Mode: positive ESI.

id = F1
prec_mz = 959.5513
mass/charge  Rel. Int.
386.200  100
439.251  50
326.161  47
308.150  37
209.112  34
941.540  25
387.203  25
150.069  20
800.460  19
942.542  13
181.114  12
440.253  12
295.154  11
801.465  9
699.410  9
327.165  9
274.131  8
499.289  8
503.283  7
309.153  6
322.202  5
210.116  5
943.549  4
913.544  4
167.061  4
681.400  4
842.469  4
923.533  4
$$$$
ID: Neutral losses: H2O to 941.540. Assigned ions: 941.540 C47H73N8O12+, 923.533 C47H71N8O11+, 913.544 C46H73N8O11+, 167.061 C11H7N2+. Best ion formula, uncertain: C47H75N8O13+. Estimated probability 0.53. Retention 3.0 min.

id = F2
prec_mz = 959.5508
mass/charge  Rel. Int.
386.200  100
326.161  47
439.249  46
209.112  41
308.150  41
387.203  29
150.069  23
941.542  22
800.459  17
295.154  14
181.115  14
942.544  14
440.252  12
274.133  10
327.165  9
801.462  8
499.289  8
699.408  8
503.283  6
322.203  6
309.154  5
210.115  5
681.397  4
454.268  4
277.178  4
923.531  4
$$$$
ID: Neutral losses: H2O to 941.542. Best ion formula, uncertain: C47H75N8O13+. Estimated probability 0.53. Retention 3.1 min.

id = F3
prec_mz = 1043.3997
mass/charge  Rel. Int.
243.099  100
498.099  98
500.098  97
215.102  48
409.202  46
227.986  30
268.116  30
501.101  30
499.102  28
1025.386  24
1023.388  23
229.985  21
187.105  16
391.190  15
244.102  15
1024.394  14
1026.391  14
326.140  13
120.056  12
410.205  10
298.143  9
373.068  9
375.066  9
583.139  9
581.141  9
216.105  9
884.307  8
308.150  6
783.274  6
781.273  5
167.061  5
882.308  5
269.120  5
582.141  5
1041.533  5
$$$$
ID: Neutral losses: H2O to 1025.386, HF to 1023.388. Retention 3.2 min.

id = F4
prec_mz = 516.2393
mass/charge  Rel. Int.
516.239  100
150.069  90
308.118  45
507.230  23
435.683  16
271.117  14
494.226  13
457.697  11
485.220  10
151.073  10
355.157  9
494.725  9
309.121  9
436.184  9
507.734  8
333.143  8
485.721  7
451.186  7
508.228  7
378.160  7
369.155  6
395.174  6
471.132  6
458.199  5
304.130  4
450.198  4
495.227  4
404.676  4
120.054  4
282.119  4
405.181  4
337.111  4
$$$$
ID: Formula candidates: C24H39NO9P+ (63% of fragment height). Retention 3.2 min.

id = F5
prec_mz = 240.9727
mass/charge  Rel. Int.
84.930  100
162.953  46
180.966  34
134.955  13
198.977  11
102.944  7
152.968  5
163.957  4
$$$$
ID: Reads as inorganic or metal-containing ion. Estimated probability 0.80. Retention 3.3 min.

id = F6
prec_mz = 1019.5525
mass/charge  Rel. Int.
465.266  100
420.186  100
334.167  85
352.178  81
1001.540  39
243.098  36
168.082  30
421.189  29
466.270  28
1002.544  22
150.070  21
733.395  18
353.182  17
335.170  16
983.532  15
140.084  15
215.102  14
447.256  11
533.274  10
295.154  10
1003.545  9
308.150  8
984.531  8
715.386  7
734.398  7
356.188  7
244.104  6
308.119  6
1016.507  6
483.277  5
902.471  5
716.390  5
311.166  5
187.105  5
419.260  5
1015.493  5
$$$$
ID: Neutral losses: H2O to 1001.540, 2 H2O to 983.532. Retention 3.4 min.

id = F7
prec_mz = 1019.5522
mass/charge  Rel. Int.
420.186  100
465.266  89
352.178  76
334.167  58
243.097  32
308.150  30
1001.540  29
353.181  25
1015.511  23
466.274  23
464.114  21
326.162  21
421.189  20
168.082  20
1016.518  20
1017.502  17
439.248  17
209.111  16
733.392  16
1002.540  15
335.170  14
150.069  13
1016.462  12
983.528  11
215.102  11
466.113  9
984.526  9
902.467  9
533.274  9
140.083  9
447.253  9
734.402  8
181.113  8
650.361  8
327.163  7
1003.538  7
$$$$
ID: Neutral losses: H2O to 1001.540, 2 H2O to 983.528. Retention 3.4 min.

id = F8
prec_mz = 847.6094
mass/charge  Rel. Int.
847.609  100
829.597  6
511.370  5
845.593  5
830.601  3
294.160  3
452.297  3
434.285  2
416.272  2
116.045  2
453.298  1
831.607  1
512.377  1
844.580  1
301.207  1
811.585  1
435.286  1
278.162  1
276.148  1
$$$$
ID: Neutral losses: H2O to 829.597, 2 H2O to 811.585. Retention 4.6 min.

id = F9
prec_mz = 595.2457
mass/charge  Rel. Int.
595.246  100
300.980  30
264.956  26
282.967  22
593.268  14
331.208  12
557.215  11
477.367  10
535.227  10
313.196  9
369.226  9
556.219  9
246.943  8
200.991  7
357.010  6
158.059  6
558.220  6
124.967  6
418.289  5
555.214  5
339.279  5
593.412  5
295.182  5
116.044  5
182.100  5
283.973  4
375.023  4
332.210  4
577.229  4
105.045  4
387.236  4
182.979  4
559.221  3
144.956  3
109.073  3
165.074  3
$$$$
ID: Neutral losses: H2O to 577.229, 2 H2O to 559.221, C2H4O2 to 535.227. Retention 4.8 min.

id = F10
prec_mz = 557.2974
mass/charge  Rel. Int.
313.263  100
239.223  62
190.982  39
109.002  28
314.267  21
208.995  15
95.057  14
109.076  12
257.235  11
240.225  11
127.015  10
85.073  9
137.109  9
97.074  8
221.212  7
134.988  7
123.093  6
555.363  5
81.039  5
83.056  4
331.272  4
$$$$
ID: Small ions: 137.109 C8H13N2+, 123.093 C7H11N2+. Retention 4.9 min.

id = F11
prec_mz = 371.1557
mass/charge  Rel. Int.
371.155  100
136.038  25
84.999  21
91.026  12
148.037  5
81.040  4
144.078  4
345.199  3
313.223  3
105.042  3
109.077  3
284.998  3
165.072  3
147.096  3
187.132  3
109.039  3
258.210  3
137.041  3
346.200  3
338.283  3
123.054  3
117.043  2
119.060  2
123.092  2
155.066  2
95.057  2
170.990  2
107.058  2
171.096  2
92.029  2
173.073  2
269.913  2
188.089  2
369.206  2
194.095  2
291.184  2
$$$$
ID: Small ions: 123.092 C7H11N2+, 109.077 C6H9N2+. Retention 4.9 min.

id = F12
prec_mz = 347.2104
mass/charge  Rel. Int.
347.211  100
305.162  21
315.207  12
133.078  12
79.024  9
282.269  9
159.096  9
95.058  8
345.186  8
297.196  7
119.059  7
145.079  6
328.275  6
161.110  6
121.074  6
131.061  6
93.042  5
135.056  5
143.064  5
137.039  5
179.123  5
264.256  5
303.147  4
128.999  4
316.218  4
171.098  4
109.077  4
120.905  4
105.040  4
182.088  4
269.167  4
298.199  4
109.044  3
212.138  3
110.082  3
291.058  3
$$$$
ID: Neutral losses: C3H6 to 305.162. Small ions: 109.077 C6H9N2+. Retention 5.2 min.

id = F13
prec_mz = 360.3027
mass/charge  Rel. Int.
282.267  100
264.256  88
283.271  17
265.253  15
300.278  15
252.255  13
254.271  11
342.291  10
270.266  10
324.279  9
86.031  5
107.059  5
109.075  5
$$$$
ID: Neutral losses: H2O to 342.291. Formula candidates: C22H38N3O+ (73% of fragment height). Top candidate: [M+H]+ of C22H37N3O. Retention 5.2 min.

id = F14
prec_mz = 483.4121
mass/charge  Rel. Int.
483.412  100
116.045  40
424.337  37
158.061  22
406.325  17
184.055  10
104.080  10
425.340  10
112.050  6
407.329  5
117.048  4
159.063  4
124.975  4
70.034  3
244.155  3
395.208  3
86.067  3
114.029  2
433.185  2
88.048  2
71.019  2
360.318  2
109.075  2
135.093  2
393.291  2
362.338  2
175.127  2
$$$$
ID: Neutral losses: C3H9N to 424.337. Small ions: 104.080 C3H10N3O+. Retention 5.3 min.

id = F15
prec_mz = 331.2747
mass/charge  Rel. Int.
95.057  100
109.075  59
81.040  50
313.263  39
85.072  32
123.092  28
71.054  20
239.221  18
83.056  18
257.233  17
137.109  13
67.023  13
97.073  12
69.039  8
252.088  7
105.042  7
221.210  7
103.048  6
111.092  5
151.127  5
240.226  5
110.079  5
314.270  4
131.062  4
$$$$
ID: Neutral losses: H2O to 313.263. Small ions: 137.109 C8H13N2+, 123.092 C7H11N2+, 111.092 C6H11N2+. Retention 5.5 min.

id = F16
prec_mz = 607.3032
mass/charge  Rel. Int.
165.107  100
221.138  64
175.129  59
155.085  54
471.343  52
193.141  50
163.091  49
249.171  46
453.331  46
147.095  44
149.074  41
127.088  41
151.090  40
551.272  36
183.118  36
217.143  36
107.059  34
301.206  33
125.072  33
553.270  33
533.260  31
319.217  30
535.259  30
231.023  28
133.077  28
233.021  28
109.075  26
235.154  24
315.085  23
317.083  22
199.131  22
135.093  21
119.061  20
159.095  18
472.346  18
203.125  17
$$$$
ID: Neutral losses: 3 H2O to 553.270. Retention 6.2 min.

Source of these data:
Organism or sample type: Cyanobacteria
Acquired on: maXis
Preparation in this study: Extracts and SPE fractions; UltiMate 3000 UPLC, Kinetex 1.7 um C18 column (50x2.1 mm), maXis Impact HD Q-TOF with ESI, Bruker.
Method: C18 reversed phase, ESI, maXis Q-TOF
Title: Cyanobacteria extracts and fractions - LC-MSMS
